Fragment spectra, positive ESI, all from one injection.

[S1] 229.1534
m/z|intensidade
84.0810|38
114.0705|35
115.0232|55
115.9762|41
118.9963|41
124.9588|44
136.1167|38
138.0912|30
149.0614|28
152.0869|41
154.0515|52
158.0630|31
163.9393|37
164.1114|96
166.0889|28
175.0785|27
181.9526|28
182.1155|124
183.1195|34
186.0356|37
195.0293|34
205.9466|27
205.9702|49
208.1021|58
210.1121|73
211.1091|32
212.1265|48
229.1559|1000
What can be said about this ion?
Ion formula probably C11H21N2O3+. This scan alone may not settle the call. RT = 1.1 min

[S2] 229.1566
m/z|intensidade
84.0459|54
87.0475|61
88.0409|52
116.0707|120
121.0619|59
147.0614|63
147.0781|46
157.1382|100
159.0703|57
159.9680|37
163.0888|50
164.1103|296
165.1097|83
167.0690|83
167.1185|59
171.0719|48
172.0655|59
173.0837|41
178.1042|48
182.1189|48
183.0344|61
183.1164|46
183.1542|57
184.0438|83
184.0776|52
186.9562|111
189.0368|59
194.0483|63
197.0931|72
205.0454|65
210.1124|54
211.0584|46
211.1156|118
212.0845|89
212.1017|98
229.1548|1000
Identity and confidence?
Ion formula probably C11H21N2O3+. This scan alone may not settle the call. RT = 1.0 min

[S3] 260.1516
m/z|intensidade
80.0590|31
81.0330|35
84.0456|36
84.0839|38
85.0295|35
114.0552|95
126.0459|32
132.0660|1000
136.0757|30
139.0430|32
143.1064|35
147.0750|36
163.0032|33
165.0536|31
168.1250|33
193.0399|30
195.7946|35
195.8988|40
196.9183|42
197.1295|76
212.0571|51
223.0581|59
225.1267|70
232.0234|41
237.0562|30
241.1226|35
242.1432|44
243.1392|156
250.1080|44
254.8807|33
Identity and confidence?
Fragments with one fitting formula: 132.0660 C5H10NO3+. Formula: undetermined. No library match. RT = 0.9 min

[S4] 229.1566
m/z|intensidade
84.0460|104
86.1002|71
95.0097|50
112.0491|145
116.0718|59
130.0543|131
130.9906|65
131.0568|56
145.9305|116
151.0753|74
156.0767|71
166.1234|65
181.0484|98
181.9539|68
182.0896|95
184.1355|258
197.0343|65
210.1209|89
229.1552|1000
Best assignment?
Ion formula probably C11H21N2O3+. This scan alone may not settle the call. RT = 1.3 min

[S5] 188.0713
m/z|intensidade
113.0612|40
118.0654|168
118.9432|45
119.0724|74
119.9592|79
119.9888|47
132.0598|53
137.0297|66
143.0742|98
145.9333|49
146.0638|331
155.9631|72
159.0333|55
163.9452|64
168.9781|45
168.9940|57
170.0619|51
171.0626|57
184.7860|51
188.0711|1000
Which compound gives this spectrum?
Ion formula C11H10NO2+; adduct and structure open. RT = 1.3 min

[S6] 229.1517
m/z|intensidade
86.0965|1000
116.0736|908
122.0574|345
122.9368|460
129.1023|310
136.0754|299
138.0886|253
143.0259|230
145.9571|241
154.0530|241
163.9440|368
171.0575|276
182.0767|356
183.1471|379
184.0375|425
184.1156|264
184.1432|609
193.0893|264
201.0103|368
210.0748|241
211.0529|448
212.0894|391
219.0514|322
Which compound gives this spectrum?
Mass differences fit CH2O2 to 183.1471, C3H9NO2 to 138.0886. Fragments with one fitting formula: 86.0965 C5H12N+. Formula: undetermined. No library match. RT = 1.3 min

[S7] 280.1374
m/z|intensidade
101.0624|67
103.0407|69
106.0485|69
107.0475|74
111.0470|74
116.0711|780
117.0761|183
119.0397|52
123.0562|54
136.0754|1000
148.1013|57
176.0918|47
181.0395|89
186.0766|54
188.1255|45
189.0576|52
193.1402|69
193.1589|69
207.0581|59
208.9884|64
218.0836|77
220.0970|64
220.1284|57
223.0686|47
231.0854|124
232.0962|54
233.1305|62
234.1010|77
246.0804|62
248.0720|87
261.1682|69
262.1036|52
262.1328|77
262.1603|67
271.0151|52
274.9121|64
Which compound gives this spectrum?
Ion formula probably C11H22NO7+. This scan alone may not settle the call. RT = 1.1 min.
Peak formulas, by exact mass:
- m/z 116.0711 C5H10NO2+
- m/z 136.0754 C8H10NO+
- m/z 176.0918 C7H14NO4+
- m/z 186.0766 C8H12NO4+ (C3H10O3 lost)

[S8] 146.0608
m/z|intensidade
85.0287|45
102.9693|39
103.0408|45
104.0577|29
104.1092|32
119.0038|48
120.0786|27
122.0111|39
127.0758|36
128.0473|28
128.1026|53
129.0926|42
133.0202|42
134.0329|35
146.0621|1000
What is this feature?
Ion formula C9H8NO+; adduct and structure open. This scan alone may not settle the call. RT = 1.0 min

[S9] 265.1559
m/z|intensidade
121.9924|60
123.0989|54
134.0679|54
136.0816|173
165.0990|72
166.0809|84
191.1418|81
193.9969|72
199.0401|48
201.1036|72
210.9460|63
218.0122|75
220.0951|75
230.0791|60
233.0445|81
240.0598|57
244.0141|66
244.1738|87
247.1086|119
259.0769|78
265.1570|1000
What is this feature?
Ion formula probably C14H21N2O3+. This scan alone may not settle the call. RT = 1.2 min

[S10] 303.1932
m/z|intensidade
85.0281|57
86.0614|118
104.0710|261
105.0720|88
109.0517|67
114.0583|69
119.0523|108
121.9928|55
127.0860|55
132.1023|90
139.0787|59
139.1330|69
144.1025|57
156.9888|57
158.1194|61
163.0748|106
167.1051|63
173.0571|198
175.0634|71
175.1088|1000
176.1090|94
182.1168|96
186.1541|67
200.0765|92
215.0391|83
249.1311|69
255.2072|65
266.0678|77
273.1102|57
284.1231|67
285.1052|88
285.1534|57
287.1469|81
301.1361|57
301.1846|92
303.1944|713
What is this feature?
Fragments with one fitting formula: 104.0710 C4H10NO2+, 86.0614 C4H8NO+, 85.0281 C4H5O2+. Formula: undetermined. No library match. RT = 1.2 min

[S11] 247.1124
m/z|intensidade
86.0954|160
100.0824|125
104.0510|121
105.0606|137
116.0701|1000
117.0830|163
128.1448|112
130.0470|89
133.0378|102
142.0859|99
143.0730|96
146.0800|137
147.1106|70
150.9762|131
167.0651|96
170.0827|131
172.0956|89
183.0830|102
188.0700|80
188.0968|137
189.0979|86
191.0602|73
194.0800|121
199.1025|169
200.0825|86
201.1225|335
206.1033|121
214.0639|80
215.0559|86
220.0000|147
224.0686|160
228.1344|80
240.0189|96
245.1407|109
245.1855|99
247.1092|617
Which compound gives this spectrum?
Fragments with one fitting formula: 170.0827 C8H12NO3+, 128.1448 C8H18N+. Formula: undetermined. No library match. RT = 1.1 min

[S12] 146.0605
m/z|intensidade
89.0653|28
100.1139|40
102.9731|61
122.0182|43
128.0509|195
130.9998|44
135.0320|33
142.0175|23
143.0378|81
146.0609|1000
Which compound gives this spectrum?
Ion formula C9H8NO+; adduct and structure open. RT = 0.9 min

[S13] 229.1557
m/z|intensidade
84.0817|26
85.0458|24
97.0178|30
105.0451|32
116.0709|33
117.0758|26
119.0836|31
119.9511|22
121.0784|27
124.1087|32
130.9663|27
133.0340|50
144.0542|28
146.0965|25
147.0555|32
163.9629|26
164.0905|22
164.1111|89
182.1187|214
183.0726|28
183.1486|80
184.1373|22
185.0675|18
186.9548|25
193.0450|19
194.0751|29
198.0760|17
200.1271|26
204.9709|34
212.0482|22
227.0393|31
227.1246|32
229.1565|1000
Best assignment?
Ion formula probably C11H21N2O3+. This scan alone may not settle the call. RT = 1.0 min

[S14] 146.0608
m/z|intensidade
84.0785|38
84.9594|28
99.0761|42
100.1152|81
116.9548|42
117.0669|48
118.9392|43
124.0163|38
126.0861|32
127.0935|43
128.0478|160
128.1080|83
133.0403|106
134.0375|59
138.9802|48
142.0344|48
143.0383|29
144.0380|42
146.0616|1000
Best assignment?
Ion formula C9H8NO+; adduct and structure open. This scan alone may not settle the call. RT = 0.9 min

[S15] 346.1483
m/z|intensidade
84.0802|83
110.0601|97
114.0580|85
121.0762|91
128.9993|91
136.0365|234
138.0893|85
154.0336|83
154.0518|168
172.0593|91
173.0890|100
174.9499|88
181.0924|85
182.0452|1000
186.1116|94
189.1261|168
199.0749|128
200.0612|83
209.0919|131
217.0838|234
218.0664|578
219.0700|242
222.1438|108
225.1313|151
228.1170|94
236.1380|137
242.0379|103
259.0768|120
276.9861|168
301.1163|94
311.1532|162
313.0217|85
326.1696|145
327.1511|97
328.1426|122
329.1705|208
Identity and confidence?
Fragments with one fitting formula: 121.0762 C7H9N2+, 84.0802 C5H10N+. Formula: undetermined. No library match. RT = 1.0 min

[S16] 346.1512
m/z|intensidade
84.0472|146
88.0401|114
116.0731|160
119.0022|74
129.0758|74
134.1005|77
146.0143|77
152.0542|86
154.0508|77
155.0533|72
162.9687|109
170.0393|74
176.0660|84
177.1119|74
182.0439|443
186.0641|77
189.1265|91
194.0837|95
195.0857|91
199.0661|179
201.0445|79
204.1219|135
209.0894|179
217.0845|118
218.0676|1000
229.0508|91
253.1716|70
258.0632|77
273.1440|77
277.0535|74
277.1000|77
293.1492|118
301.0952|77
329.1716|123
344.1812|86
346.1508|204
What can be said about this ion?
Fragments with one fitting formula: 88.0401 C3H6NO2+. Formula: undetermined. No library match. RT = 0.9 min

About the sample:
Source: Homo sapiens
Instrument: maXis
Study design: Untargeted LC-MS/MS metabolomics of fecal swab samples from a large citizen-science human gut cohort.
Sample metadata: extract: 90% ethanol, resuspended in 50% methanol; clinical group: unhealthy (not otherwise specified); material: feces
Dataset: AmericanGut3K dataset
